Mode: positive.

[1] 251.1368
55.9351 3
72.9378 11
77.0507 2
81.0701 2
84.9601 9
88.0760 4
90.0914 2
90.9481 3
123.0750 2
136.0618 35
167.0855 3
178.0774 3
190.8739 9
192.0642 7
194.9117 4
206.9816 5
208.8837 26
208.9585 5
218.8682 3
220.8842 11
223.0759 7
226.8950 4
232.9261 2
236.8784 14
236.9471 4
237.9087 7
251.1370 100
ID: Ion formula C11H20N2NaO3+; adduct and structure open. This ion alone may not settle the call. The spectrum may be mixed. RT 259 s. Energy setting: 40.

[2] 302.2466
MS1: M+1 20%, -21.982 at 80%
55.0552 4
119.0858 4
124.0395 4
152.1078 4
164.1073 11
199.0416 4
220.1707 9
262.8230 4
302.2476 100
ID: Best ion formula, uncertain: C20H32NO+. Confidence 0.66. RT 259 s. Energy setting: 40.

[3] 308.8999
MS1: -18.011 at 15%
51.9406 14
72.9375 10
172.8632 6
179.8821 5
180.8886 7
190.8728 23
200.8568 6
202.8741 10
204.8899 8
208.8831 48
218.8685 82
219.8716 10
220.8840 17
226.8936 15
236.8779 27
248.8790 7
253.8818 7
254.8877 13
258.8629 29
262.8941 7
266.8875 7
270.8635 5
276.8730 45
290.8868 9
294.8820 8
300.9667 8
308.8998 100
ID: Likely inorganic or metal-containing ion. Confidence 0.80. RT 257 s. Energy setting: 40.

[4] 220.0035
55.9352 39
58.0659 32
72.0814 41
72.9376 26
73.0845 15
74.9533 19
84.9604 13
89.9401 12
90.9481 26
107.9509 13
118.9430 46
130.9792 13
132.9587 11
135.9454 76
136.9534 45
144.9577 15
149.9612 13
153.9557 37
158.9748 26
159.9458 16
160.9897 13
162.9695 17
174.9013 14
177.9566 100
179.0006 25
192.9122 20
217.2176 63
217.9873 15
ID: Likely inorganic or metal-containing ion. Confidence 0.80. The spectrum may be mixed. RT 258 s. Energy setting: 40.

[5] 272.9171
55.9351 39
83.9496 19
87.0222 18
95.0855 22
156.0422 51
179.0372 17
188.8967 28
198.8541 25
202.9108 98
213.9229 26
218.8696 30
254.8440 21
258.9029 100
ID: Likely inorganic or metal-containing ion. Confidence 0.65. The spectrum may be mixed. RT 259 s. Energy setting: 40.

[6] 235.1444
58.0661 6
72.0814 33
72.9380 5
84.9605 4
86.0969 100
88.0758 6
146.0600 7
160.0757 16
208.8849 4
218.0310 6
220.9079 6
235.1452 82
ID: Tentatively CC(O)CNCCc1c[nH]c2ccc(O)cc12 or a related isomer (C13H18N2O2, [M+H]+). This spectrum alone may not be enough to confirm it. Confidence 0.55. The spectrum may be mixed. RT 258 s. Energy setting: 40.
Chance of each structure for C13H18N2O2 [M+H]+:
- CC(O)CNCCc1c[nH]c2ccc(O)cc12, p=0.38
- CC(CO)NCCc1c[nH]c2ccc(O)cc12, p=0.03
- something else, p=0.59

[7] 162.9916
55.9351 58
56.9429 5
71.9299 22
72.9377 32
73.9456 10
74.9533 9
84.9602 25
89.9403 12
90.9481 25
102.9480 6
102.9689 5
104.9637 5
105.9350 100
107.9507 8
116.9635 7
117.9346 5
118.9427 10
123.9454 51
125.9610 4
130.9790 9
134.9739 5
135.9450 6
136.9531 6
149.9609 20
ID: Likely inorganic or metal-containing ion. Confidence 0.80. The spectrum may be mixed. RT 259 s. Energy setting: 40.

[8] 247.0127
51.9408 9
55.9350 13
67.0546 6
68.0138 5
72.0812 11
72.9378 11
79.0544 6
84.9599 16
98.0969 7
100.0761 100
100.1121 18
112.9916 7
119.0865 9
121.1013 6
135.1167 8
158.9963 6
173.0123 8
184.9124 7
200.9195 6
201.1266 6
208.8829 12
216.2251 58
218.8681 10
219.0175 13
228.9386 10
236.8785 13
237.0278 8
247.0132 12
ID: Low-mass fragments fit 68.0138 C3H2NO+, 67.0546 C5H7+. The spectrum may be mixed. RT 258 s. Energy setting: 40.

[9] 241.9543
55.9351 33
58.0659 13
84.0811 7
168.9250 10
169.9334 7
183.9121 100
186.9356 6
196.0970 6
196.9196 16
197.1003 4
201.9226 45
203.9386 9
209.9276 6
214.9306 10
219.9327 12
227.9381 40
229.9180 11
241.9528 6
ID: Likely inorganic or metal-containing ion. Confidence 0.80. RT 258 s. Energy setting: 40.

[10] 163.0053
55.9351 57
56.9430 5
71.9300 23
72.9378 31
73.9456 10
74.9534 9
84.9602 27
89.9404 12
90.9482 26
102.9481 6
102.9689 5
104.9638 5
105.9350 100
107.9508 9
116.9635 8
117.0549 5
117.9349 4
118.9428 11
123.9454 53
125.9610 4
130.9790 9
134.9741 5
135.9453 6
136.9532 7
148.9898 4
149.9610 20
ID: Likely inorganic or metal-containing ion. Confidence 0.80. The spectrum may be mixed. RT 259 s. Energy setting: 40.

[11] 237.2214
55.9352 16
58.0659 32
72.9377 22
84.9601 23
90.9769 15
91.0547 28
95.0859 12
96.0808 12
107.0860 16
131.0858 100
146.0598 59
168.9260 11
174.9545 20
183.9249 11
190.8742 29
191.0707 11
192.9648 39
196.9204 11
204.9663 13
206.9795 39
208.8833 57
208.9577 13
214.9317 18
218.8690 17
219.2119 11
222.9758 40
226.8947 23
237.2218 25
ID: Low-mass fragments fit 107.0860 C8H11+, 95.0859 C7H11+. The spectrum may be mixed. RT 258 s. Energy setting: 40.

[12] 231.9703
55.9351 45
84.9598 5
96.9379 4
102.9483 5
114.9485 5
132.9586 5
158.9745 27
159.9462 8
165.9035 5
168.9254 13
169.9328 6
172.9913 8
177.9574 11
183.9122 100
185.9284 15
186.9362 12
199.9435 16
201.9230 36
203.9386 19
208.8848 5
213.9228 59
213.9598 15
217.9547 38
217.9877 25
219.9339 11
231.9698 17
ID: Likely inorganic or metal-containing ion. Confidence 0.80. The spectrum may be mixed. RT 259 s. Energy setting: 40.

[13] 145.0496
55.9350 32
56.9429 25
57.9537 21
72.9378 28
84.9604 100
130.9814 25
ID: Likely inorganic or metal-containing ion. Confidence 0.80. The spectrum may be mixed. RT 259 s. Energy setting: 40.

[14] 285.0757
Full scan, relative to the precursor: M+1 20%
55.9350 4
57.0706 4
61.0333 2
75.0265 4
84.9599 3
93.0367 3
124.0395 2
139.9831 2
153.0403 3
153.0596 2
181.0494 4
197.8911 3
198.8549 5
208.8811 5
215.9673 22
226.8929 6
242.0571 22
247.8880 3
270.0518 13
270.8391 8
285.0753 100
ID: Ion formula C16H13O5+; adduct and structure open. RT 259 s. Energy setting: 40.

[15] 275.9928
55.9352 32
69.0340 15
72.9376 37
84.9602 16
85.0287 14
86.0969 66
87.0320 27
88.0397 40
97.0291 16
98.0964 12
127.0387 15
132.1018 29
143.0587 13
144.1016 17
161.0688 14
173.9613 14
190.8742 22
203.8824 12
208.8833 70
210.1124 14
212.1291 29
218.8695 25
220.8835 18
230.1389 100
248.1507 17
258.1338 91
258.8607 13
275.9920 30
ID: Low-mass fragments fit 97.0291 C5H5O2+, 85.0287 C4H5O2+, 69.0340 C4H5O+. The spectrum may be mixed. RT 257 s. Energy setting: 40.

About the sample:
Sample origin: Triticum aestivum
Acquired on: Thermo Q Exactive HF-X Orbitrap
Run details: method: positive polarity, C18; material: grain; strain: Zhengmai 7698; extract: 80% methanol; sample source: wheat grains; chromatography: Reversed phase; Thermo Hypersil GOLD C18 (100 x 2.1mm, 1.9um)
Dataset: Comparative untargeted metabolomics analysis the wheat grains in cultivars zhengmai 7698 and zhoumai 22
